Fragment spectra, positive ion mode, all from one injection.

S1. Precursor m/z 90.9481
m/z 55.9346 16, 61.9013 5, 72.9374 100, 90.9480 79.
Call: Reads as inorganic or metal-containing ion. Elutes at 2.5 min.

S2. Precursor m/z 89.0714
m/z 56.9425 6, 57.9350 4, 58.9772 3, 60.9580 8, 72.0447 49 [C3H6NO+ (loss of NH3)], 72.9374 13, 89.0712 100 [C3H9N2O+ precursor].
Call: C3H9N2O+; most likely C3H8N2O as [M+H]+. No structure assigned. Elutes at 2.5 min.
Chance of each structure for C3H8N2O [M+H]+: 1,1-Dimethylurea, CN(C)C(N)=O, p=15% | ethylurea, CCNC(N)=O, p=8% | alaninamide, CC(N)C(N)=O, p=6% | beta-alaninamide, NCCC(N)=O, p=5% | other, p=66%

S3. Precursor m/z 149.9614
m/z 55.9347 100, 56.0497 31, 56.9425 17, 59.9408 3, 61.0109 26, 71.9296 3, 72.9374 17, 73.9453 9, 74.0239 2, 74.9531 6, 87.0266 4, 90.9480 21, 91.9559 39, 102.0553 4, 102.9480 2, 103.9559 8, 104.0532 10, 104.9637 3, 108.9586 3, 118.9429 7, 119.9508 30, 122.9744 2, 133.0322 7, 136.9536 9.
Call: Reads as inorganic or metal-containing ion. Elutes at 2.6 min.

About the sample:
Source: Mus musculus
Mass spectrometer: Orbitrap ID-X
Preparation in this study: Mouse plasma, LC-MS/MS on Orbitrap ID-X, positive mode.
Material: plasma
Method: positive mode, Orbitrap ID-X
Time: 1 h
Treatment: Daboia russelii venom
Data set: Snake Metabolomics bothrops Daboia
